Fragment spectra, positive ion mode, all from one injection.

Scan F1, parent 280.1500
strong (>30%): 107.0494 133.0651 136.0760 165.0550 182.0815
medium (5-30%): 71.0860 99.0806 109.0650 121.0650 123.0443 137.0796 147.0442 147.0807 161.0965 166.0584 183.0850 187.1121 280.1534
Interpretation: Low-mass fragments fit 71.0860 C5H11+. Candidate ion formulas, none certain: C10H22N3O6+ (score 0.14, explains 91%). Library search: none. tR 2.6 min.

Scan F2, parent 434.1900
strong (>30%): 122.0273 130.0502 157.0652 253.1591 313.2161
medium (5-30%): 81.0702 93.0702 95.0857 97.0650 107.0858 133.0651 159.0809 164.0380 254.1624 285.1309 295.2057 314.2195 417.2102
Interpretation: Low-mass fragments fit 130.0502 C5H8NO3+, 107.0858 C8H11+, 95.0857 C7H11+, 93.0702 C7H9+, 81.0702 C6H9+. No formula scored well. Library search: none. tR 2.6 min.

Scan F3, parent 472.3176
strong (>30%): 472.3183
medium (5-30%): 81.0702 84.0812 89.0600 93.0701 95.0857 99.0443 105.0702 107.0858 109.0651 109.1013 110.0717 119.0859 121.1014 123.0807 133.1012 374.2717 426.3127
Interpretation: Losses from the precursor: CH2O2 to 426.3127. Low-mass fragments fit 133.1012 C10H13+, 121.1014 C9H13+, 119.0859 C9H11+, 109.1013 C8H13+, 107.0858 C8H11+, 105.0702 C8H9+, 95.0857 C7H11+, 93.0701 C7H9+, 89.0600 C4H9O2+, 84.0812 C5H10N+, 81.0702 C6H9+. Commonly read as 89.0600 (polyethylene glycol unit), 84.0812 (lysine or pipecolate immonium), though other structures fit. Candidate ion formulas, none certain: C25H47NO5P+ (score 0.17, explains 100%). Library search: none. tR 2.6 min.

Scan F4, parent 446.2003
strong (>30%): 107.0858 [C8H11+] 125.0964 [C8H13O+] 130.0502 283.1694 [C19H23O2+]
medium (5-30%): 81.0703 [C6H9+] 85.0651 [C5H9O+] 93.0700 [C7H9+] 95.0857 [C7H11+] 99.0443 [C5H7O2+] 109.0649 [C7H9O+] 138.0550 143.1069 [C8H15O2+] 165.0914 [C10H13O2+] 187.0757 [C12H11O2+] 189.0914 [C12H13O2+] 251.1437 [C18H19O+] 284.1723 315.1408
Interpretation: Ion formula probably C20H32NO10+. This spectrum alone may not be enough to confirm it. tR 2.7 min.

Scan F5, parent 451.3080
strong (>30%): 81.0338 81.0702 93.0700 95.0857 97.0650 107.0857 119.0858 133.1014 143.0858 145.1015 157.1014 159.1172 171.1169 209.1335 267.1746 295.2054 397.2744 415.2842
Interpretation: Low-mass fragments fit 171.1169 C13H15+, 159.1172 C12H15+, 157.1014 C12H13+, 145.1015 C11H13+, 143.0858 C11H11+, 133.1014 C10H13+, 119.0858 C9H11+, 107.0857 C8H11+, 95.0857 C7H11+, 93.0700 C7H9+, 81.0702 C6H9+. Candidate ion formulas, none certain: C27H39N4O2+ (score 0.29, explains 100%). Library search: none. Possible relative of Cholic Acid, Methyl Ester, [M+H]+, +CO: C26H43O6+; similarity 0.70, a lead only. tR 2.7 min.

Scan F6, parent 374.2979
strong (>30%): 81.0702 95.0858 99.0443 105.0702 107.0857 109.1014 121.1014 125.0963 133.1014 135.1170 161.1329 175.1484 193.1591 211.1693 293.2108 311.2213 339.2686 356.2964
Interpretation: Low-mass fragments fit 161.1329 C12H17+, 135.1170 C10H15+, 133.1014 C10H13+, 121.1014 C9H13+, 109.1014 C8H13+, 107.0857 C8H11+, 105.0702 C8H9+, 95.0858 C7H11+, 81.0702 C6H9+. No formula scored well. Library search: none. tR 2.7 min.

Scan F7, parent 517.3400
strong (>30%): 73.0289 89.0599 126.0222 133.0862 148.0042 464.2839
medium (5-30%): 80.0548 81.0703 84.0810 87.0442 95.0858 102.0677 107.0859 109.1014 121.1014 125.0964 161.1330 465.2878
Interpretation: Low-mass fragments fit 161.1330 C12H17+, 121.1014 C9H13+, 109.1014 C8H13+, 107.0859 C8H11+, 95.0858 C7H11+, 89.0599 C4H9O2+, 87.0442 C4H7O2+, 84.0810 C5H10N+, 81.0703 C6H9+, 73.0289 C3H5O2+. Commonly read as 89.0599 (polyethylene glycol unit), 84.0810 (lysine or pipecolate immonium), though other structures fit. No formula scored well. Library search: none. tR 2.7 min.

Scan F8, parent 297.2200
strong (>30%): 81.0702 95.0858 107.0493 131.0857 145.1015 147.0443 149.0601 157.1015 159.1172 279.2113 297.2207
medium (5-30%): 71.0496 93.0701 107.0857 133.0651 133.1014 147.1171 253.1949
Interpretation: Low-mass fragments fit 159.1172 C12H15+, 157.1015 C12H13+, 147.1171 C11H15+, 145.1015 C11H13+, 133.1014 C10H13+, 131.0857 C10H11+, 107.0857 C8H11+, 95.0858 C7H11+, 93.0701 C7H9+, 81.0702 C6H9+. No formula scored well. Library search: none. tR 2.8 min.

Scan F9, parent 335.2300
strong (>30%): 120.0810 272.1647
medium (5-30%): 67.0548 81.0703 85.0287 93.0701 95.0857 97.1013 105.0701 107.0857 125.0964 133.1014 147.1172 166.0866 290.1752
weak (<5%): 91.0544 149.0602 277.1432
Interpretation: Low-mass fragments fit 133.1014 C10H13+, 120.0810 C8H10N+, 107.0857 C8H11+, 105.0701 C8H9+, 97.1013 C7H13+, 95.0857 C7H11+, 93.0701 C7H9+, 85.0287 C4H5O2+, 81.0703 C6H9+, 67.0548 C5H7+. Commonly read as 120.0810 (phenylalanine immonium), though other structures fit. No formula scored well. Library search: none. tR 2.8 min.

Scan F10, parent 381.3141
strong (>30%): 81.0702 [C6H9+] 95.0857 [C7H11+] 99.0807 [C6H11O+] 109.1014 [C8H13+] 133.1014 [C10H13+] 136.0759 145.1014 [C11H13+] 149.0601 159.1173 [C12H15+] 193.0861 253.1953 [C19H25+] 255.2112 [C19H27+] 381.3161 [C27H41O+ precursor]
medium (5-30%): 69.0703 [C5H9+] 107.0858 [C8H11+] 121.1014 [C9H13+] 147.1171 [C11H15+] 283.2419 [C21H31+]
Interpretation: Ion formula probably C27H41O+. tR 2.8 min.

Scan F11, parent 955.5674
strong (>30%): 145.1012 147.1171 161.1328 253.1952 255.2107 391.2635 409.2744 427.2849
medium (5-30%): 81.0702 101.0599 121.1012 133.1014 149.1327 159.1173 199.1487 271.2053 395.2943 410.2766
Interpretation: Low-mass fragments fit 161.1328 C12H17+, 159.1173 C12H15+, 149.1327 C11H17+, 147.1171 C11H15+, 145.1012 C11H13+, 133.1014 C10H13+, 121.1012 C9H13+, 81.0702 C6H9+. No formula scored well. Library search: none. tR 2.9 min.

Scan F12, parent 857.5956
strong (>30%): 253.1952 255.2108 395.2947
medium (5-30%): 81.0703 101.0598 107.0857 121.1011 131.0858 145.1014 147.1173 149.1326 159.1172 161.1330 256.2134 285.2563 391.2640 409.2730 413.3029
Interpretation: Low-mass fragments fit 161.1330 C12H17+, 159.1172 C12H15+, 149.1326 C11H17+, 147.1173 C11H15+, 145.1014 C11H13+, 131.0858 C10H11+, 121.1011 C9H13+, 107.0857 C8H11+, 81.0703 C6H9+. No formula scored well. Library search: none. tR 2.9 min.

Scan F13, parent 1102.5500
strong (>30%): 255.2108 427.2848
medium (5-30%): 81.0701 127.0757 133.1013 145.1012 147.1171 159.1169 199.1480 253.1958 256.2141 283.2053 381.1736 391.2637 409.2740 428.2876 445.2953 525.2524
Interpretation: Low-mass fragments fit 159.1169 C12H15+, 147.1171 C11H15+, 145.1012 C11H13+, 133.1013 C10H13+, 81.0701 C6H9+. No formula scored well. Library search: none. tR 2.9 min.

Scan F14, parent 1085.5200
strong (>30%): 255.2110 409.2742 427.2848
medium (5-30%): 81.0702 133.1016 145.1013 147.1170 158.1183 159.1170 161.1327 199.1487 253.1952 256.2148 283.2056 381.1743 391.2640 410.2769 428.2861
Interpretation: Low-mass fragments fit 161.1327 C12H17+, 159.1170 C12H15+, 158.1183 C8H16NO2+, 147.1170 C11H15+, 145.1013 C11H13+, 133.1016 C10H13+, 81.0702 C6H9+. No formula scored well. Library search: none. tR 2.9 min.

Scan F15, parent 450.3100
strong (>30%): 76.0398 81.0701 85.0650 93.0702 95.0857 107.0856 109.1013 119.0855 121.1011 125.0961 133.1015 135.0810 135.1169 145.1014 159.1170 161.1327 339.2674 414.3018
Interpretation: Low-mass fragments fit 161.1327 C12H17+, 159.1170 C12H15+, 145.1014 C11H13+, 135.1169 C10H15+, 133.1015 C10H13+, 121.1011 C9H13+, 119.0855 C9H11+, 109.1013 C8H13+, 107.0856 C8H11+, 95.0857 C7H11+, 93.0702 C7H9+, 81.0701 C6H9+, 76.0398 C2H6NO2+. No formula scored well. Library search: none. tR 3.0 min.

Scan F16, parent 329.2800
strong (>30%): 84.0811 [C5H10N+]
medium (5-30%): 81.0702 [C6H9+] 85.0287 [C4H5O2+] 85.0844 95.0857 [C7H11+] 109.1014 [C8H13+] 125.0964 [C8H13O+] 130.0865 [C6H12NO2+] 147.1131 [C6H15N2O2+] 163.0757 [C10H11O2+] 266.2480 [C17H32NO+] 277.1800 293.2107 329.2803 [C18H37N2O3+ precursor]
weak (<5%): 57.0705 [C4H9+] 105.0338 [C7H5O+] 107.0858 [C8H11+] 137.0964 [C9H13O+]
Interpretation: Ion C18H37N2O3+, likely [M+H]+ of C18H36N2O3; structure open. Class: Carboxylic acids and derivatives. tR 3.2 min.
Candidates for C18H36N2O3 [M+H]+, with the chance of each: Lauroyl Lysine, CCCCCCCCCCCC(=O)NCCCCC(N)C(=O)O: 0.19; Lys-C12:0, CCCCCCCCCCCC(=O)NC(CCCCN)C(=O)O: 0.08; none of these: 0.73

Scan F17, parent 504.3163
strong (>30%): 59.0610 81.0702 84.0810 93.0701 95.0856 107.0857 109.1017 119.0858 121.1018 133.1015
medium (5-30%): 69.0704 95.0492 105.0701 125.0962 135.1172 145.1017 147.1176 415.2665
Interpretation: Low-mass fragments fit 147.1176 C11H15+, 145.1017 C11H13+, 135.1172 C10H15+, 133.1015 C10H13+, 121.1018 C9H13+, 119.0858 C9H11+, 109.1017 C8H13+, 107.0857 C8H11+, 105.0701 C8H9+, 95.0856 C7H11+, 93.0701 C7H9+, 84.0810 C5H10N+, 81.0702 C6H9+, 69.0704 C5H9+, 59.0610 C2H7N2+. Commonly read as 84.0810 (lysine or pipecolate immonium), though other structures fit. No formula scored well. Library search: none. tR 3.3 min.

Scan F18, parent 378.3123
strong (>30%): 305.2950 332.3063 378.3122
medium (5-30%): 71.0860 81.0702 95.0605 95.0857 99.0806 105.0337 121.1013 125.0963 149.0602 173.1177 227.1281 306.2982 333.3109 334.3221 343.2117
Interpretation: Losses from the precursor: CO2 to 334.3221, CH2O2 to 332.3063. Low-mass fragments fit 121.1013 C9H13+, 95.0857 C7H11+, 95.0605 C5H7N2+, 81.0702 C6H9+, 71.0860 C5H11+. No formula scored well. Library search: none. tR 3.5 min.

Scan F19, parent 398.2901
strong (>30%): 81.0702 [C6H9+] 93.0701 [C7H9+] 95.0857 [C7H11+] 105.0337 [C7H5O+] 109.1014 [C8H13+] 133.1013 [C10H13+] 149.0600 [C9H9O2+] 159.1173 [C12H15+] 215.1279 [C11H19O4+] 253.1954 [C19H25+]
medium (5-30%): 69.0703 [C5H9+] 107.0858 [C8H11+] 119.0859 [C9H11+] 121.1014 [C9H13+] 135.1171 [C10H15+] 145.1017 [C11H13+] 147.1170 [C11H15+] 161.1329 [C12H17+]
Interpretation: Ion C22H40NO5+, likely [M+NH4]+ of C22H36O5; structure open. tR 3.5 min.

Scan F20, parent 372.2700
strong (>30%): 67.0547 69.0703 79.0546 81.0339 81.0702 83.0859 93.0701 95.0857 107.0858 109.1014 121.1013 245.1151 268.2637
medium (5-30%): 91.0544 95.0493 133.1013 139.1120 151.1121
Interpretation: Low-mass fragments fit 133.1013 C10H13+, 121.1013 C9H13+, 109.1014 C8H13+, 107.0858 C8H11+, 95.0857 C7H11+, 93.0701 C7H9+, 91.0544 C7H7+, 83.0859 C6H11+, 81.0702 C6H9+, 79.0546 C6H7+, 69.0703 C5H9+, 67.0547 C5H7+. Commonly read as 91.0544 (benzyl or tropylium), though other structures fit. No formula scored well. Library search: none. tR 3.6 min.

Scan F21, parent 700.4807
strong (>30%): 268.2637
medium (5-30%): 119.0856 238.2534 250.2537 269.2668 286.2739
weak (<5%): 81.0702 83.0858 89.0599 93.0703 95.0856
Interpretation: Low-mass fragments fit 119.0856 C9H11+. Candidate ion formulas, none certain: C41H66NO8+ (score 0.14, explains 92%). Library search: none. tR 3.7 min.

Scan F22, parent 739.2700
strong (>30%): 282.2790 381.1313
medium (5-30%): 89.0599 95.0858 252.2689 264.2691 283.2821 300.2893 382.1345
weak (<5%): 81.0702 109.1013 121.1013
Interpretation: Low-mass fragments fit 95.0858 C7H11+, 89.0599 C4H9O2+. No formula scored well. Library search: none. tR 3.8 min.

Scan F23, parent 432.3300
strong (>30%): 84.0810 [C5H10N+] 129.1023 130.0864 [C6H12NO2+] 149.0600 [C9H9O2+] 163.0755 [C10H11O2+] 366.3007 [C22H40NO3+] 396.3112 [C23H42NO4+] 414.3221 [C23H44NO5+]
medium (5-30%): 95.0855 [C7H11+] 105.0337 [C7H5O+] 119.0857 [C9H11+] 145.0651 [C10H9O+] 147.1130 264.2684 [C18H34N+] 378.3004 [C23H40NO3+] 397.3145 415.3260 432.3332 [C23H46NO6+ precursor]
Interpretation: Ion formula probably C23H46NO6+. Another ion of the same compound would help confirm this. tR 3.8 min.

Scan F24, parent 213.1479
strong (>30%): 57.0704 [C4H9+] 67.0547 [C5H7+] 69.0702 [C5H9+] 81.0701 [C6H9+] 83.0858 [C6H11+] 93.0701 [C7H9+] 95.0856 [C7H11+] 105.0335 [C7H5O+] 106.0370 107.0858 [C8H11+] 149.1325 [C11H17+] 150.0633
medium (5-30%): 71.0860 [C5H11+] 79.0545 [C6H7+] 121.1014 [C9H13+] 135.1167 [C10H15+] 149.0602 159.1172 [C12H15+]
Interpretation: Ion formula C12H21O3+; adduct and structure open. A better scan would help confirm this. tR 3.8 min.

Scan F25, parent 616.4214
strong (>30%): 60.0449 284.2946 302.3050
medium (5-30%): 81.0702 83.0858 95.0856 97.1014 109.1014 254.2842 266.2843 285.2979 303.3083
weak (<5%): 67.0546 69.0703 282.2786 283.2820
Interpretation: Low-mass fragments fit 109.1014 C8H13+, 97.1014 C7H13+, 95.0856 C7H11+, 83.0858 C6H11+, 81.0702 C6H9+, 60.0449 C2H6NO+. Candidate ion formulas, none certain: C36H58NO7+ (score 0.38, explains 86%). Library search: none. tR 3.9 min.

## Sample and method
Organism or sample type: Homo sapiens
Instrument: Q Exactive
Sample metadata: material: feces; time: day 1; extract: ethanol-water (9:1); method: C18 reverse phase, positive ESI, Q Exactive
